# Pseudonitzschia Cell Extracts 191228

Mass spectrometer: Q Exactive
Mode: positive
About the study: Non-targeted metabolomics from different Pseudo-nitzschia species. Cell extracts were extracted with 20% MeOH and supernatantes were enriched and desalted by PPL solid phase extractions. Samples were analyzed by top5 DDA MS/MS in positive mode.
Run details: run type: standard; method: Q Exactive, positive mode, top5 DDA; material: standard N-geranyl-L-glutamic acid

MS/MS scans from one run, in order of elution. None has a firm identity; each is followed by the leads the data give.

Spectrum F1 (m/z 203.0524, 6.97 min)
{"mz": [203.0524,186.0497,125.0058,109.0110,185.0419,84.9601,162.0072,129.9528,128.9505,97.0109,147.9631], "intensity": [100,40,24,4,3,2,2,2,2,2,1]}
Tentatively Diphenylsulfoxide, [O-][S+](c1ccccc1)c1ccccc1 (C12H10OS, [M+H]+). Class: Benzene and substituted derivatives.
Structure candidates for C12H10OS [M+H]+, most likely first: Diphenylsulfoxide, [O-][S+](c1ccccc1)c1ccccc1: 0.65 | none of these: 0.35
Peaks: m/z 203.0524 precursor | m/z 186.0497 C12H10S+• | m/z 185.0419 C12H9S+ (H2O lost) | m/z 125.0058 C6H5OS+ (C6H6 lost) | m/z 109.0110 C6H5S+ (C6H6O lost) | m/z 97.0109 C5H5S+ (C7H6O lost)

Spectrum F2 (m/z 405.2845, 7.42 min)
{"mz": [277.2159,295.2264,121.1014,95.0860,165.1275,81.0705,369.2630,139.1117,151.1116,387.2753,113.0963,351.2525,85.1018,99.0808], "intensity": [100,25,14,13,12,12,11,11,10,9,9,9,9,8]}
A weak lead: MG 18:1;O3, C21H40O7, [M+H]+.
Peaks: m/z 387.2753 C21H39O6+ (H2O lost) | m/z 295.2264 C18H31O3+ (C3H10O4 lost) | m/z 277.2159 C18H29O2+ (C3H12O5 lost) | m/z 165.1275 C11H17O+ | m/z 151.1116 C10H15O+ | m/z 139.1117 C9H15O+ | m/z 121.1014 C9H13+ | m/z 113.0963 C7H13O+ | m/z 99.0808 C6H11O+ | m/z 95.0860 C7H11+ | m/z 85.1018 C6H13+ | m/z 81.0705 C6H9+

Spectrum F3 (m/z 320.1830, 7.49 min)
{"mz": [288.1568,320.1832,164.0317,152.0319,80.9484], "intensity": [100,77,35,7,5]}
Best ion formula, uncertain: C16H27NNaO4+.
Peaks: m/z 320.1832 precursor | m/z 288.1568 C15H23NNaO3+ (CH4O lost) | m/z 164.0317 C6H7NNaO3+ (C10H20O lost) | m/z 152.0319 C5H7NNaO3+ (C11H20O lost)

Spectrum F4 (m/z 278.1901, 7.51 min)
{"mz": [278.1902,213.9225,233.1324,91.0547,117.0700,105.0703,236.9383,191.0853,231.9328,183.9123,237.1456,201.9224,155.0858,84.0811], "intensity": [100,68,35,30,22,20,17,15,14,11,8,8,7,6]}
The ion is C20H24N+. Class: Dibenzocycloheptenes.
Peaks: m/z 278.1902 precursor | m/z 233.1324 C18H17+ (C2H7N lost) | m/z 191.0853 C15H11+ (C5H13N lost) | m/z 155.0858 C12H11+ (C8H13N lost) | m/z 117.0700 C9H9+ (C11H15N lost) | m/z 105.0703 C8H9+ (C12H15N lost) | m/z 91.0547 C7H7+ (C13H17N lost) | m/z 84.0811 C5H10N+ (C15H14 lost)

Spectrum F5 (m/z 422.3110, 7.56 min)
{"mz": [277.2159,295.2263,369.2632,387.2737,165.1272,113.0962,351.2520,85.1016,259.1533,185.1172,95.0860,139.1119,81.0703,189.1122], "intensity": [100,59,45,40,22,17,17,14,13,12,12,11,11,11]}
A weak lead: MG 18:1;O3, C21H40O7, [M+NH4]+.
Peaks: m/z 277.2159 C18H29O2+ (C3H15NO5 lost) | m/z 189.1122 C9H17O4+ | m/z 185.1172 C10H17O3+ | m/z 165.1272 C11H17O+ | m/z 139.1119 C9H15O+ | m/z 113.0962 C7H13O+ | m/z 95.0860 C7H11+ | m/z 85.1016 C6H13+ | m/z 81.0703 C6H9+

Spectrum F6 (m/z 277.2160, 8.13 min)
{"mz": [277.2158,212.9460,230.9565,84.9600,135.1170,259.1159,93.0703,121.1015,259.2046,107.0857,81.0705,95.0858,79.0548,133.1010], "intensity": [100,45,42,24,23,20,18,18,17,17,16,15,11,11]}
The ion is C18H29O2+.
Peaks: m/z 277.2158 precursor | m/z 135.1170 C10H15+ (C8H14O2 lost) | m/z 133.1010 C10H13+ (C8H16O2 lost) | m/z 121.1015 C9H13+ (C9H16O2 lost) | m/z 107.0857 C8H11+ (C10H18O2 lost) | m/z 95.0858 C7H11+ (C11H18O2 lost) | m/z 93.0703 C7H9+ (C11H20O2 lost) | m/z 81.0705 C6H9+ (C12H20O2 lost) | m/z 79.0548 C6H7+ (C12H22O2 lost)

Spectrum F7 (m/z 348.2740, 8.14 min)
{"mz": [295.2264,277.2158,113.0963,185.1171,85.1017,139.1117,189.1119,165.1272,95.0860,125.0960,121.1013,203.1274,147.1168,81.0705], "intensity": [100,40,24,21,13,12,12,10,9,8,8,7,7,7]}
A weak lead: FA 18:1;O3, C18H34O5, [M+NH4]+.
Peaks: m/z 295.2264 C18H31O3+ (2 H2O + NH3 lost) | m/z 203.1274 C10H19O4+ (C8H19NO lost) | m/z 189.1119 C9H17O4+ (C9H21NO lost) | m/z 185.1171 C10H17O3+ (C8H21NO2 lost) | m/z 165.1272 C11H17O+ (C7H21NO4 lost) | m/z 147.1168 C11H15+ | m/z 139.1117 C9H15O+ | m/z 125.0960 C8H13O+ | m/z 121.1013 C9H13+ | m/z 113.0963 C7H13O+ | m/z 95.0860 C7H11+ | m/z 85.1017 C6H13+ | m/z 81.0705 C6H9+

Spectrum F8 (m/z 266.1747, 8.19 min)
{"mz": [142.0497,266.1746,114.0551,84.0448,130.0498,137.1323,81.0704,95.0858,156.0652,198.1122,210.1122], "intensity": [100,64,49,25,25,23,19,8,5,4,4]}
C15H24NO3+; most likely C15H23NO3 as [M+H]+. No structure assigned.
Structure candidates, most likely first: CC(C)=CCCC(C)=CCN1C(=O)CCC1C(=O)O as [M+H]+ (in silico): 0.16 | N-geranyl-L-glutamic acid, CC(C)=CCCC(C)=CCNC(CCC(=O)O)C(=O)O as [M+H-H2O]+: 0.09 | CC(C)=CCCC(C)=CCN1CC(C(=O)O)CC1=O as [M+H]+: 0.04 | none of these: 0.71
Peaks: m/z 266.1746 precursor | m/z 210.1122 C11H16NO3+ (C4H8 lost) | m/z 198.1122 C10H16NO3+ (C5H8 lost) | m/z 156.0652 C7H10NO3+ (C8H14 lost) | m/z 142.0497 C6H8NO3+ (C9H16 lost) | m/z 137.1323 C10H17+ (C5H7NO3 lost) | m/z 130.0498 C5H8NO3+ (C10H16 lost) | m/z 114.0551 C5H8NO2+ (C10H16O lost) | m/z 95.0858 C7H11+ (C8H13NO3 lost) | m/z 84.0448 C4H6NO+ (C11H18O2 lost) | m/z 81.0704 C6H9+ (C9H15NO3 lost)

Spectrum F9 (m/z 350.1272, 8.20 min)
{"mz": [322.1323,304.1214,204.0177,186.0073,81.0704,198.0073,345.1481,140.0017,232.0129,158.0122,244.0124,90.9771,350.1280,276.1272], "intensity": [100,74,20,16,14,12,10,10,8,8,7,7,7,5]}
Reads as metal adduct ion.

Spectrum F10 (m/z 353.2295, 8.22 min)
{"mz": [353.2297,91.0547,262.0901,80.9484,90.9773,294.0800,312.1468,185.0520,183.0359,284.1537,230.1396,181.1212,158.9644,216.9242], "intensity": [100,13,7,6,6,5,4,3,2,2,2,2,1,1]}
The ion is C18H34NaO5+. This ion alone may not settle the call.

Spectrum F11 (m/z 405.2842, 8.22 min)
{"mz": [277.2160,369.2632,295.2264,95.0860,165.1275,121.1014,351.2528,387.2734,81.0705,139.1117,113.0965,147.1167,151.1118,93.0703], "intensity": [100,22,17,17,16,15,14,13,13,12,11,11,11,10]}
A weak lead: MG 18:1;O3, C21H40O7, [M+H]+.
Peaks: m/z 369.2632 C21H37O5+ (2 H2O lost) | m/z 351.2528 C21H35O4+ (3 H2O lost) | m/z 277.2160 C18H29O2+ (C3H12O5 lost) | m/z 165.1275 C11H17O+ | m/z 151.1118 C10H15O+ | m/z 147.1167 C11H15+ | m/z 139.1117 C9H15O+ | m/z 121.1014 C9H13+ | m/z 113.0965 C7H13O+ | m/z 95.0860 C7H11+ | m/z 93.0703 C7H9+ | m/z 81.0705 C6H9+

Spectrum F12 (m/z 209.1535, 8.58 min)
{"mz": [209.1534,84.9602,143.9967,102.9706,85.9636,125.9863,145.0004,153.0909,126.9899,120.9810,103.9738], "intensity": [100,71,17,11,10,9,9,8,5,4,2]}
C13H21O2+; most likely C13H20O2 as [M+H]+. No structure assigned. Some main peaks are unassigned, so the spectrum may be mixed.

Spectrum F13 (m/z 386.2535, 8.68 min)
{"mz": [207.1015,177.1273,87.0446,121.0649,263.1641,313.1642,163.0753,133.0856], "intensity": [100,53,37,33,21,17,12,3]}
[M+NH4]+ of C20H32O6; a weak lead is Cc1cc(CCC(=O)OCCOCCOCCO)cc(C(C)(C)C)c1O or something close to it. Class: Benzene and substituted derivatives.
Structure candidates for C20H32O6 [M+NH4]+, most likely first: Cc1cc(CCC(=O)OCCOCCOCCO)cc(C(C)(C)C)c1O: 0.47 | none of these: 0.53
Peaks: m/z 207.1015 C12H15O3+ (C8H21NO3 lost) | m/z 177.1273 C12H17O+ | m/z 163.0753 C10H11O2+ | m/z 121.0649 C8H9O+ | m/z 87.0446 C4H7O2+

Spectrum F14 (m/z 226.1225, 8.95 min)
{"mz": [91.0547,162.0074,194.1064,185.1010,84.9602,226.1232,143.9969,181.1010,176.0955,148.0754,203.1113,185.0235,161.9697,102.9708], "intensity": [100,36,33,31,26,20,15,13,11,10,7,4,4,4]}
Best ion formula, uncertain: C15H16NO+. Some main peaks are unassigned, so the spectrum may be mixed.

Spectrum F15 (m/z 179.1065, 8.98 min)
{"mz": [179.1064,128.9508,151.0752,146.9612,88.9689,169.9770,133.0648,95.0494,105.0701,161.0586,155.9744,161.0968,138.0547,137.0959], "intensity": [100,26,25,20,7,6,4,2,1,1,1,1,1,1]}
C11H15O2+; most likely C11H14O2 as [M+H]+. No structure assigned.

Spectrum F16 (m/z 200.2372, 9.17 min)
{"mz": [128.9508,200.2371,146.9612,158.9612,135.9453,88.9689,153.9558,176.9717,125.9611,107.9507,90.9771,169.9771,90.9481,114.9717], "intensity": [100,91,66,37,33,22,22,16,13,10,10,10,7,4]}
Best ion formula, uncertain: C13H30N+. This spectrum alone may not be enough to confirm it. Some main peaks are unassigned, so the spectrum may be mixed.

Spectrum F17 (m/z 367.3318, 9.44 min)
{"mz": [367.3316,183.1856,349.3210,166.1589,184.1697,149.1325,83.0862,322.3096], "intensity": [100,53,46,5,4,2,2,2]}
Likely 1,13-diazacyclotetracosane-2,14-dione, O=C1CCCCCCCCCCNC(=O)CCCCCCCCCCN1 (C22H42N2O2, [M+H]+). Class: Lactams.
Structure candidates for C22H42N2O2 [M+H]+, most likely first: 1,13-diazacyclotetracosane-2,14-dione, O=C1CCCCCCCCCCNC(=O)CCCCCCCCCCN1: 0.77 | none of these: 0.23
Peaks: m/z 367.3316 precursor | m/z 184.1697 C11H22NO+ (C11H21NO lost) | m/z 183.1856 C11H23N2+ (C11H20O2 lost) | m/z 166.1589 C11H20N+ | m/z 149.1325 C11H17+

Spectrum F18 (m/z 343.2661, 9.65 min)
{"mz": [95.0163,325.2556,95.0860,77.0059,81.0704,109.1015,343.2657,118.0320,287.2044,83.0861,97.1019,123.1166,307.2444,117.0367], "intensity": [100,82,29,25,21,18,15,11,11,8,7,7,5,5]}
C20H39O2S+; most likely C20H38O2S as [M+H]+. No structure assigned.
Structure candidates for C20H38O2S [M+H]+, most likely first: CCCCCC=CCC=CCCCCCCCCS(=O)CCO (in silico): 0.18 | none of these: 0.82
Peaks: m/z 343.2657 precursor | m/z 287.2044 C16H31O2S+ (C4H8 lost) | m/z 123.1166 C9H15+ | m/z 117.0367 C5H9OS+ | m/z 109.1015 C8H13+ | m/z 97.1019 C7H13+ | m/z 95.0860 C7H11+ | m/z 95.0163 C2H7O2S+ | m/z 83.0861 C6H11+ | m/z 81.0704 C6H9+ | m/z 77.0059 C2H5OS+

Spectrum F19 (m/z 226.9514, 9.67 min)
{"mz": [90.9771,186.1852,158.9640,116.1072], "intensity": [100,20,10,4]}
Probably not a sample metabolite as such: salt cluster ion, C3HO4F3Na3+.

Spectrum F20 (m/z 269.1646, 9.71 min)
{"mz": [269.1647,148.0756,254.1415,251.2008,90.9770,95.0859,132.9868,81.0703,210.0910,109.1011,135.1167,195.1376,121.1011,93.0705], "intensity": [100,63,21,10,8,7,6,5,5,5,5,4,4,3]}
Likely Michler`s ketone, CN(C)c1ccc(C(=O)c2ccc(N(C)C)cc2)cc1 (C17H20N2O, [M+H]+). Class: Benzene and substituted derivatives.
Structure candidates for C17H20N2O [M+H]+, most likely first: Michler`s ketone, CN(C)c1ccc(C(=O)c2ccc(N(C)C)cc2)cc1: 0.87 | none of these: 0.13
Peaks: m/z 269.1647 precursor | m/z 254.1415 C16H18N2O+• | m/z 210.0910 C14H12NO+ (C3H9N lost) | m/z 148.0756 C9H10NO+ (C8H11N lost) | m/z 135.1167 C10H15+ (C7H6N2O lost) | m/z 121.1011 C9H13+ (C8H8N2O lost) | m/z 109.1011 C8H13+ (C9H8N2O lost) | m/z 95.0859 C7H11+ (C10H10N2O lost) | m/z 93.0705 C7H9+ (C10H12N2O lost) | m/z 81.0703 C6H9+ (C11H12N2O lost)

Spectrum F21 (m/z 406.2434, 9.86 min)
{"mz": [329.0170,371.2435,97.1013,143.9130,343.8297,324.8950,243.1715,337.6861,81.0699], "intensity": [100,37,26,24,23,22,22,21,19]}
No formula scored well. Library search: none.

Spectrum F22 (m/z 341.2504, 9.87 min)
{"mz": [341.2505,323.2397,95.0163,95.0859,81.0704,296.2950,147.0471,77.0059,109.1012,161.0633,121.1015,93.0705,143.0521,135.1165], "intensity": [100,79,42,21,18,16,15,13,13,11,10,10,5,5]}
Neutral losses: H2O to 323.2397. No formula scored well. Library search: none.

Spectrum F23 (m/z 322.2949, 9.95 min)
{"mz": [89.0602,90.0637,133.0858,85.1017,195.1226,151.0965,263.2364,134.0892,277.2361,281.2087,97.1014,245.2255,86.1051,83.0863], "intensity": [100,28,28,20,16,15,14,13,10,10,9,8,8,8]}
Best ion formula, uncertain: C17H40NO4+. This spectrum alone may not be enough to confirm it.
Structure candidates for C17H36O4 [M+NH4]+, most likely first: 2-[2-(2-undecoxyethoxy)ethoxy]ethanol, CCCCCCCCCCCOCCOCCOCCO: 0.26 | 2-[2-[2-(8-methyldecoxy)ethoxy]ethoxy]ethanol, CCC(C)CCCCCCCOCCOCCOCCO: 0.07 | 2-[2-[2-(9-methyldecoxy)ethoxy]ethoxy]ethanol, CC(C)CCCCCCCCOCCOCCOCCO: 0.06 | 2-[2-[2-(4-methyldecoxy)ethoxy]ethoxy]ethanol, CCCCCCC(C)CCCOCCOCCOCCO: 0.03 | 2-[2-[2-(3-methyldecoxy)ethoxy]ethoxy]ethanol, CCCCCCCC(C)CCOCCOCCOCCO: 0.03 | none of these: 0.55
Peaks: m/z 151.0965 C6H15O4+ (C11H25N lost) | m/z 97.1014 C7H13+ | m/z 85.1017 C6H13+ | m/z 83.0863 C6H11+

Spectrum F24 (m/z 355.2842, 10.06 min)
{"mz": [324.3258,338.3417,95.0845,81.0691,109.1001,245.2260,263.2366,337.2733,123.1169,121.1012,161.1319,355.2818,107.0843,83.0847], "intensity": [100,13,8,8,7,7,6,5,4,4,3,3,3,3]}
Best ion formula, uncertain: C21H39O4+. This spectrum alone may not be enough to confirm it. Some main peaks are unassigned, so the spectrum may be mixed.

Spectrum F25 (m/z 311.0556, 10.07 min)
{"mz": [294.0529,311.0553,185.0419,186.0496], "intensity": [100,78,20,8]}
Ranked ion formulas (unconfirmed): C18H15OS2+, score 0.24. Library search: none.

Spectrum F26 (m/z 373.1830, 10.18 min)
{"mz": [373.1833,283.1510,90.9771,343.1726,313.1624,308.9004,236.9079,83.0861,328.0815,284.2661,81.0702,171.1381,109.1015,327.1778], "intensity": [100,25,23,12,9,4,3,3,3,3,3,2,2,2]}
C16H30NaO8+; most likely C16H30O8 as [M+Na]+. No structure assigned.

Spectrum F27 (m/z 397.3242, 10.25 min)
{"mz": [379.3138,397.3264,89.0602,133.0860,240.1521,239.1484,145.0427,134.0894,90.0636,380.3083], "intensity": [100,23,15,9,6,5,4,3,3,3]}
Neutral losses: H2O to 379.3138. No formula scored well. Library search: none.

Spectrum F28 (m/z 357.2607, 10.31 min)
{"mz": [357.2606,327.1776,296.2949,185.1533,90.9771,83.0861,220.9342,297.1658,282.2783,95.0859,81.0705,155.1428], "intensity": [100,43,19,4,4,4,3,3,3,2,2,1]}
The ion is C18H38NaO5+. This ion alone may not settle the call.

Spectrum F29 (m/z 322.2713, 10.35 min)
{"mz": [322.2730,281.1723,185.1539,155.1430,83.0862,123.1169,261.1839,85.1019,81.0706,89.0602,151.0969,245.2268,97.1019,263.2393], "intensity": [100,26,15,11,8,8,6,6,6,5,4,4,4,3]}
No formula scored well. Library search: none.
